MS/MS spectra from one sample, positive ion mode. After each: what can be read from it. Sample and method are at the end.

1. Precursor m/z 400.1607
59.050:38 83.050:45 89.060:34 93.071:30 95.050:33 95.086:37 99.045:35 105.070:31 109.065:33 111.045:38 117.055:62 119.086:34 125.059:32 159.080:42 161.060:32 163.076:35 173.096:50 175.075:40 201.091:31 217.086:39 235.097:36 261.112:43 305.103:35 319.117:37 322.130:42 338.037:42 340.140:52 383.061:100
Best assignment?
Composition C18H26NO9+; not identified further. Confidence 0.99. Eluted at 5.4 min.
Peak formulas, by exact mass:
- 59.050: C3H7O+
- 83.050: C5H7O+
- 89.060: C4H9O2+
- 93.071: C7H9+
- 95.050: C6H7O+
- 95.086: C7H11+
- 99.045: C5H7O2+
- 105.070: C8H9+
- 109.065: C7H9O+
- 111.045: C6H7O2+
- 117.055: C5H9O3+
- 119.086: C9H11+
- 125.059: C7H9O2+
- 159.080: C11H11O+
- 161.060: C10H9O2+
- 163.076: C10H11O2+
- 173.096: C12H13O+
- 175.075: C11H11O2+
- 201.091: C13H13O2+
- 217.086: C13H13O3+
- 235.097: C13H15O4+
- 261.112: C15H17O4+
- 305.103: C16H17O6+ (loss of C2H9NO3)
- 319.117: C17H19O6+ (loss of CH7NO3)
- 322.130: C16H20NO6+ (loss of C2H6O3)
- 340.140: C16H22NO7+ (loss of C2H4O2)

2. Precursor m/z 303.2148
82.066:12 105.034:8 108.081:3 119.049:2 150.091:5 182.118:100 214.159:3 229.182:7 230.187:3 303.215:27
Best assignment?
Best ion formula, uncertain: C19H28NO2+. What was isolated is the M+1 isotope of that ion. Confidence 0.84. Eluted at 5.3 min.

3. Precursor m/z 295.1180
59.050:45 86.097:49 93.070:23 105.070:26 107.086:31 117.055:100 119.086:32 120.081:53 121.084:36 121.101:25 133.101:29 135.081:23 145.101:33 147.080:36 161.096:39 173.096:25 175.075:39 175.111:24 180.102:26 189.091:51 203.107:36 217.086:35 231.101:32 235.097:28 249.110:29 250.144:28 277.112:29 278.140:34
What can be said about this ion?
Mass differences fit C2H4O2 to 235.097, C6H8O6 to 119.086. By mass alone: 145.101 C11H13+, 120.081 C8H10N+, 119.086 C9H11+, 117.055 C5H9O3+, 107.086 C8H11+, 105.070 C8H9+, 93.070 C7H9+, 86.097 C5H12N+. Commonly read as 120.081 (phenylalanine immonium), 86.097 (leucine or isoleucine immonium), though other structures fit. Formula: undetermined. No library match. Eluted at 5.3 min.

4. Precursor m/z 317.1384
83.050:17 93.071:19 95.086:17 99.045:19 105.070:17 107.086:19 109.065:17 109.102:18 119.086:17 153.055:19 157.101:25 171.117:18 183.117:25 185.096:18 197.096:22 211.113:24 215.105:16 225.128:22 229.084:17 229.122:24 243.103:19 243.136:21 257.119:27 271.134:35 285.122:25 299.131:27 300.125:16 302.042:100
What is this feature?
Mass differences fit CH2O2 to 271.134, C2H4O2 to 257.119, C5H8O4 to 185.096. By mass alone: 171.117 C13H15+, 157.101 C12H13+, 119.086 C9H11+, 109.102 C8H13+, 109.065 C7H9O+, 107.086 C8H11+, 105.070 C8H9+, 99.045 C5H7O2+, 95.086 C7H11+, 93.071 C7H9+, 83.050 C5H7O+. Formula: undetermined. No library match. Eluted at 5.3 min.

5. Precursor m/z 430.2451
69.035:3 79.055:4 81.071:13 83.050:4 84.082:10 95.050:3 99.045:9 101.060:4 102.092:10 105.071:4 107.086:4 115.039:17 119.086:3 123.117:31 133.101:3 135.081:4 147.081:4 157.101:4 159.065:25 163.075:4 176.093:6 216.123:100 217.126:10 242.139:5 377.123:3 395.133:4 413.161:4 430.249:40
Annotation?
[M+H]+ of C21H35NO8, probably COC(=O)CCC(=O)OCCN1C(C)(C)CC(OC(=O)CCC(=O)OC)CC1(C)C. Confidence 0.75. Eluted at 5.3 min.
Peak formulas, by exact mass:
- 81.071: C6H9+
- 83.050: C5H7O+
- 84.082: C5H10N+ tetrahydropyridinium (piperidine type)
- 99.045: C5H7O2+
- 101.060: C5H9O2+
- 102.092: C5H12NO+
- 115.039: C5H7O3+ (piece *C(=O)CCC(=O)OC)
- 123.117: C9H15+
- 135.081: C9H11O+
- 159.065: C7H11O4+ (piece *CCOC(=O)CCC(=O)OC)
- 163.075: C10H11O2+
- 176.093: C7H14NO4+
- 216.123: C10H18NO4+
- 242.139: C12H20NO4+
- 430.249: C21H36NO8+ precursor
Possible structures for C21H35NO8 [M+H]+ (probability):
- 75% COC(=O)CCC(=O)OCCN1C(C)(C)CC(OC(=O)CCC(=O)OC)CC1(C)C
- 25% other

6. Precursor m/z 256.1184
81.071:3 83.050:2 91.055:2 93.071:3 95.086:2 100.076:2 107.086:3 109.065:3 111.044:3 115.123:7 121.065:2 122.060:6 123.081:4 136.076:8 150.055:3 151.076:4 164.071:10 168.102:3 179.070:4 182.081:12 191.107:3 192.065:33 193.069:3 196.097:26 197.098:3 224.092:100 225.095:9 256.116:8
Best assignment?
Likely calcium adduct ion: CaC9H23NO3Na+. Confidence 0.58. Eluted at 5.3 min.

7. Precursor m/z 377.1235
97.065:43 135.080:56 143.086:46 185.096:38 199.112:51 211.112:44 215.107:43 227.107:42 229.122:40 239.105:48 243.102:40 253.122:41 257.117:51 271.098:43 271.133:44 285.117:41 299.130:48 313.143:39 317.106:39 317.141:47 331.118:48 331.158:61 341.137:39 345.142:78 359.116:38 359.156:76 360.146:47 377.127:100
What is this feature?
Likely formula C19H20O8 ([M+H]+, ion C19H21O8+). A better scan would help confirm this. Confidence 0.79. Eluted at 5.3 min.
Peak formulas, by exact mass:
- 97.065: C6H9O+
- 135.080: C9H11O+
- 143.086: C11H11+
- 185.096: C13H13O+
- 199.112: C14H15O+
- 211.112: C15H15O+
- 215.107: C14H15O2+
- 227.107: C15H15O2+
- 229.122: C15H17O2+
- 243.102: C15H15O3+
- 253.122: C17H17O2+
- 271.098: C16H15O4+
- 271.133: C17H19O3+
- 299.130: C18H19O4+ (loss of CH2O4)
- 331.118: C18H19O6+ (loss of CH2O2)
- 377.127: C19H21O8+ precursor

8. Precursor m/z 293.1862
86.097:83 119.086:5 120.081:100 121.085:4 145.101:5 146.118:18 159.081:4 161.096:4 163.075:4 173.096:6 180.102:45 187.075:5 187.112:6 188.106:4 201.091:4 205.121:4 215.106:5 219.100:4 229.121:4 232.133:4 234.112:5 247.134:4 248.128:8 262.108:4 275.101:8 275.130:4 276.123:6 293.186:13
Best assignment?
[M+H]+ of C16H24N2O3; a weak lead is COC(=O)C(Cc1ccccc1)NC(=O)C(N)CC(C)C or something close to it. Confidence 0.52. Eluted at 5.3 min.
Peak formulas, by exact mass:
- 86.097: C5H12N+
- 119.086: C9H11+
- 120.081: C8H10N+
- 145.101: C11H13+
- 146.118: C7H16NO2+
- 159.081: C11H11O+
- 163.075: C10H11O2+
- 173.096: C12H13O+
- 180.102: C10H14NO2+
- 187.112: C13H15O+
- 201.091: C13H13O2+ (loss of C3H12N2O)
- 247.134: C15H19O3+ (loss of CH6N2)
- 248.128: C14H18NO3+ (loss of C2H7N)
- 293.186: C16H25N2O3+ precursor
Possible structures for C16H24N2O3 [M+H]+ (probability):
- 39% COC(=O)C(Cc1ccccc1)NC(=O)C(N)CC(C)C
- 61% other

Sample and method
Listed for the study as a whole: Synechococcus, environmental samples
Instrument: Q Exactive
Method: Pos mode, MS2
Project: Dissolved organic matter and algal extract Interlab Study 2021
